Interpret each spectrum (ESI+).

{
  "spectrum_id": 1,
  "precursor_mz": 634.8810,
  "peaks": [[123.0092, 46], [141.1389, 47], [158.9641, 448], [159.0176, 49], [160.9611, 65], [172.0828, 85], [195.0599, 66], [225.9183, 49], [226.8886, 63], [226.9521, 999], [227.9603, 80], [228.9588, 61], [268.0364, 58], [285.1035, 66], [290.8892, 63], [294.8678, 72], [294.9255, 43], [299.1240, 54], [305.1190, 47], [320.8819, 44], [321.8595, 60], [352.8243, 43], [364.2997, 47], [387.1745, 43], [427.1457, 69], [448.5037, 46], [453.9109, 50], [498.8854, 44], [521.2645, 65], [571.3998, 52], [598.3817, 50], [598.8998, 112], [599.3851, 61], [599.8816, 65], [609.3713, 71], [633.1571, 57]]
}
Likely inorganic or metal-containing ion. This scan alone may not settle the call. RT = 12.9 min

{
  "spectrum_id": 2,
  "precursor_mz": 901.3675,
  "peaks": [[151.1115, 68, "C10H15O+"], [165.0556, 98, "C9H9O3+"], [169.1215, 163, "C10H17O2+"], [170.1236, 61], [208.0973, 55, "C11H14NO3+"], [210.0781, 45], [222.1109, 107], [227.0857, 67, "C18H11+"], [240.1237, 79, "C12H18NO4+"], [289.0607, 88, "C17H9N2O3+"], [289.0988, 46], [290.0698, 99], [307.0714, 110, "C17H11N2O4+"], [313.1711, 75, "C22H21N2+"], [315.1142, 50], [321.0892, 87], [339.0987, 117, "C18H15N2O5+"], [341.0960, 52], [359.1020, 211, "C21H15N2O4+"], [360.1064, 90], [363.1314, 78], [373.1193, 91, "C22H17N2O4+"], [374.1203, 45], [377.1122, 466, "C21H17N2O5+"], [378.1168, 98], [391.1263, 999, "C19H21NO8+•"], [392.1335, 231, "C19H22NO8+"], [393.1308, 72], [409.1379, 953, "C22H21N2O6+"], [410.1427, 182], [411.1426, 66], [571.2028, 66, "C26H35O14+"], [721.2900, 58, "C32H49O18+ (loss of C12H8N2)"], [739.3057, 750, "C38H47N2O13+ (loss of C6H10O5)"], [740.3056, 297, "C42H46NO11+ (loss of C2H11NO7)"], [901.3675, 233, "precursor"]]
}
Ion formula probably C44H57N2O18+. RT = 6.0 min

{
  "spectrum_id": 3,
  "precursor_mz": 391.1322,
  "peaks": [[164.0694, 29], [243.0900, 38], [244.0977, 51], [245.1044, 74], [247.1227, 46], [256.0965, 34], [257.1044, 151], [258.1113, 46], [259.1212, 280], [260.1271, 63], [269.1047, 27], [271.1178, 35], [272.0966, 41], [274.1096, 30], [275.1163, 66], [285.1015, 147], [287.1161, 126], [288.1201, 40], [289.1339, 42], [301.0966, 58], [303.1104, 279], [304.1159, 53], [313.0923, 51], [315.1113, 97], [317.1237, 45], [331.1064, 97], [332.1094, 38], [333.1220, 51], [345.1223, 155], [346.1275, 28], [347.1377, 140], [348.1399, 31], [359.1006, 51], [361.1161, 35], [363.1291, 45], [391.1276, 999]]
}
Likely formula C22H18N2O5 ([M+H]+, ion C22H19N2O5+). RT = 5.9 min

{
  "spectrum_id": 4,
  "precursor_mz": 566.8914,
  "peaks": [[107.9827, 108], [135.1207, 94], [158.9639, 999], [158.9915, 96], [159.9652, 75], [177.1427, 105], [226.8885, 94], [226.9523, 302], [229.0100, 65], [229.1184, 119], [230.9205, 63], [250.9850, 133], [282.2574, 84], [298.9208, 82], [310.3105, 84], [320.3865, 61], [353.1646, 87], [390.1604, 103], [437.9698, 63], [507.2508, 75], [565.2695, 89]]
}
Likely salt cluster ion: C8O8F12Na5+. This scan alone may not settle the call. RT = 12.7 min

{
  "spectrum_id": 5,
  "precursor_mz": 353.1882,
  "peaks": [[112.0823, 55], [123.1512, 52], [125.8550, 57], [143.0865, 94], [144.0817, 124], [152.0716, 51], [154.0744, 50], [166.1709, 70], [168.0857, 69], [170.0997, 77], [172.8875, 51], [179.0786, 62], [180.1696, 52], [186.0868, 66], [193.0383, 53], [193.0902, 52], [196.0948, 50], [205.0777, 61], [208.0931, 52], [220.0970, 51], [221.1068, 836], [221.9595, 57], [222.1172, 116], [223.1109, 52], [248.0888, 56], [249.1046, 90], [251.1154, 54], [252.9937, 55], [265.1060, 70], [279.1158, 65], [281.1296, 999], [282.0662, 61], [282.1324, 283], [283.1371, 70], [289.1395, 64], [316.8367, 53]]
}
Ion formula probably C21H25N2O3+. RT = 8.6 min

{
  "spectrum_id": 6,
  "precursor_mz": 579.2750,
  "peaks": [[133.0651, 61, "C9H9O+"], [138.0547, 87, "C7H8NO2+"], [139.0371, 73], [140.0699, 58, "C7H10NO2+"], [141.0545, 90, "C7H9O3+"], [144.0810, 94], [147.0444, 123, "C9H7O2+"], [149.0642, 51], [151.0399, 45, "C8H7O3+"], [151.0775, 55], [154.0880, 59], [162.0924, 57], [165.0547, 165, "C9H9O3+"], [167.0689, 95], [168.0833, 50], [170.0967, 61, "C12H12N+"], [178.0861, 82, "C10H12NO2+"], [179.0706, 534, "C10H11O3+"], [180.0739, 70], [180.1028, 99, "C10H14NO2+"], [190.0874, 82], [193.0865, 276, "C11H13O3+"], [194.0886, 82], [208.0967, 745, "C11H14NO3+"], [209.0991, 66], [211.0957, 296, "C11H15O4+"], [212.0995, 52], [220.1071, 47], [221.1278, 55, "C12H17N2O2+"], [222.1120, 300, "C12H16NO3+"], [223.1159, 65], [240.1231, 999, "C12H18NO4+"], [241.1244, 223], [322.1417, 74], [340.1570, 108, "C23H20N2O+•"], [352.1507, 74]]
}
Ion formula probably C32H39N2O8+. RT = 6.3 min

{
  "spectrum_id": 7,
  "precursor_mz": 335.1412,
  "peaks": [[117.0909, 36], [143.0718, 69], [144.0810, 82], [156.0814, 60, "C11H10N+ (loss of C9H9NO3)"], [164.0707, 79, "C9H10NO2+ (loss of C11H9NO)"], [167.0770, 47], [217.0900, 37], [230.0936, 45], [231.0854, 40], [231.1103, 68], [232.1002, 91], [233.1072, 124, "C16H13N2+ (loss of C4H6O3)"], [234.1116, 67], [247.1226, 47, "C17H15N2+ (loss of C3H4O3)"], [256.0890, 40], [257.1140, 47], [258.0933, 45], [259.1006, 46], [260.0949, 186, "C17H12N2O+•"], [261.1003, 183], [262.1054, 77], [264.0778, 44], [273.1021, 51, "C18H13N2O+ (loss of C2H6O2)"], [275.1185, 200, "C18H15N2O+ (loss of C2H4O2)"], [276.1202, 86], [277.1164, 39], [288.0902, 49], [291.1072, 60], [292.1184, 37], [293.1303, 38], [303.1136, 999, "C19H15N2O2+ (loss of CH4O)"], [304.1165, 214], [307.1425, 54], [308.1462, 62], [309.1521, 39], [335.1382, 82, "precursor"]]
}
Ion formula probably C20H19N2O3+. RT = 5.4 min

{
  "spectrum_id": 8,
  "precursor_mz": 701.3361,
  "peaks": [[143.0736, 54], [144.0807, 999], [145.0852, 195], [146.0961, 37], [166.0892, 31], [170.0986, 48], [178.0829, 37], [213.0570, 57], [221.1256, 121], [249.1357, 137, "C14H19NO3+•"], [250.1396, 54], [281.1292, 40, "C17H17N2O2+"], [309.1606, 140, "C19H21N2O2+"], [321.1629, 89, "C25H21+"], [322.1614, 66], [332.1735, 40], [349.1563, 75], [350.1640, 95, "C24H20N3+"], [351.1742, 69, "C26H23O+"], [352.1618, 51], [353.1716, 37], [363.1663, 58, "C17H23N4O5+"], [364.2016, 156, "C22H26N3O2+"], [365.2030, 34], [368.1137, 32], [381.1801, 48, "C22H25N2O4+"], [421.2100, 89], [422.2079, 56, "C24H28N3O4+"], [445.2083, 40, "C22H29N4O6+"], [654.2016, 34], [699.3223, 70], [701.3345, 65, "precursor"]]
}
Ion formula probably C42H45N4O6+. This ion alone may not settle the call. RT = 8.1 min

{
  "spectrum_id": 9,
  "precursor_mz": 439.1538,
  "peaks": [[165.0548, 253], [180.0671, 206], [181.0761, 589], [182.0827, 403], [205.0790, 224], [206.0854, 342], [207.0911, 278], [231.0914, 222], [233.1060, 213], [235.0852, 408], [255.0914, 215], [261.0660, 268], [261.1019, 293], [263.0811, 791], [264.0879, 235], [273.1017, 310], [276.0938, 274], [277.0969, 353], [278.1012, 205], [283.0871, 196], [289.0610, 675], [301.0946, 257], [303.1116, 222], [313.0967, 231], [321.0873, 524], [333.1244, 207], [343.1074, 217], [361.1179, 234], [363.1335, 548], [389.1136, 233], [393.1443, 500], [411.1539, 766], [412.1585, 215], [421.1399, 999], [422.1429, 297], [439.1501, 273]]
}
Likely calcium adduct ion: CaC17H27N4O7+. RT = 5.9 min

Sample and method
Source: Psychotria acuminata
Mass spectrometer: impact
Study design: Leaf extracts of several Rubiaceae species (Psychotria, Palicourea, Coussarea) were profiled by LC-MS for metabolite comparison across species. Samples were run at different dilutions with several biological replicates per species.
Preparation in this study: Plant extracts analysed at 10x, 20x or 100x dilution by LC-MS/MS on a Bruker impact QTOF.
Sample: dose: 10x dilution; material: plant extract
Data set: Psychotria Plant Extracts
Accession: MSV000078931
